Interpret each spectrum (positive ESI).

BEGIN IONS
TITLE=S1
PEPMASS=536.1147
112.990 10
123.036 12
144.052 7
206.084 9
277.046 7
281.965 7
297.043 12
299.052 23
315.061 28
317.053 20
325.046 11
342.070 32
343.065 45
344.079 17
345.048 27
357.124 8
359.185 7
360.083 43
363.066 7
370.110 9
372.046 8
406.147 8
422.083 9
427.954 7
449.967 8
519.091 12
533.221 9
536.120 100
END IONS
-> Losses from the precursor: NH3 to 519.091, C6H8O6 to 360.083. Ranked ion formulas (unconfirmed): C23H26N3O8S2+, score 0.39; C19H26N3O13S+, score 0.16. tR 266 s.

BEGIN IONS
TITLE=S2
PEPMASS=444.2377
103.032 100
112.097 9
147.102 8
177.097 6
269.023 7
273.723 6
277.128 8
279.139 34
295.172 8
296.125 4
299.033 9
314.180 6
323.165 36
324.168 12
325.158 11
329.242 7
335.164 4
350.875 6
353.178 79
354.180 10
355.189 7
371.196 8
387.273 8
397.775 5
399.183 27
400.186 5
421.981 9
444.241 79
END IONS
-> Losses from the precursor: C2H7N to 399.183, C3H9NO2 to 353.178. tR 253 s.

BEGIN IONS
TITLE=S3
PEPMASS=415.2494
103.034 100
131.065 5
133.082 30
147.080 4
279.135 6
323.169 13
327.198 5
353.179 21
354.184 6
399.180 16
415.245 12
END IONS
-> Tentative composition C18H39O10+. A better scan would help confirm this. Some main peaks are unassigned, so the spectrum may be mixed. tR 267 s.

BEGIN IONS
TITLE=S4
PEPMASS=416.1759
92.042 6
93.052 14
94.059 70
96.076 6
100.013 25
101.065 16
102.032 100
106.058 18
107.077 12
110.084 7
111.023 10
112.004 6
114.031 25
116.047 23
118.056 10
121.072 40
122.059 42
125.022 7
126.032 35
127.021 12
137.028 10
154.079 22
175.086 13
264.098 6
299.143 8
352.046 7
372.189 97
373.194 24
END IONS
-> Losses from the precursor: CO2 to 372.189. Fragments with one fitting formula: 112.004 C4H2NO3+. tR 164 s.

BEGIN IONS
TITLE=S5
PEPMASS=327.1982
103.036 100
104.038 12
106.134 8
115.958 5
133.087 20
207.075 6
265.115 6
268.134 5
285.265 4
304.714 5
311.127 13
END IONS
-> Tentative composition C14H31O8+. Some main peaks are unassigned, so the spectrum may be mixed. tR 211 s.

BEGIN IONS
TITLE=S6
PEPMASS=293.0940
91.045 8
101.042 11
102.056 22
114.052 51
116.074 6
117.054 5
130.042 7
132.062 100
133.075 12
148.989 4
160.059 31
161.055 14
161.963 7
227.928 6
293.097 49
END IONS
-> Tentative composition C10H17N2O8+. A better scan would help confirm this. tR 187 s.

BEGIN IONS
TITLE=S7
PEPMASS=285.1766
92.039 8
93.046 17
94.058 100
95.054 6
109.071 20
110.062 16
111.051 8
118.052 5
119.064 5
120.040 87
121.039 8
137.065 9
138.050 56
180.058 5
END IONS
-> The ion is C14H25N2O4+. A better scan would help confirm this. Some main peaks are unassigned, so the spectrum may be mixed. tR 232 s.

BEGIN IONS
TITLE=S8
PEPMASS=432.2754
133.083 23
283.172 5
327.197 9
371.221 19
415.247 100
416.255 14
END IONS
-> The ion is C18H42NO10+. A better scan would help confirm this. tR 264 s.

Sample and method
Sample origin: Homo sapiens
MS platform: micrOTOF-Q II
Study design: Hospitalized patients with moderate or severe COVID-19 were enrolled in a randomized trial of chloroquine plus placebo versus chloroquine plus colchicine. Blood samples were profiled by LC-MS metabolomics to describe the clinical profile and systemic inflammation.
Run details: material: blood; method: reverse phase C18, ESI positive, micrOTOF-Q II; clinical group: COVID-19 (SARS-CoV-2), hospitalized; extract: acetonitrile-methanol (1:1)
Dataset: Randomized clinical trial for the treatment of moderate to severe cases of the disease caused by the new coronavirus-2019 with chloroquine and placebo versus chloroquine and colchicine
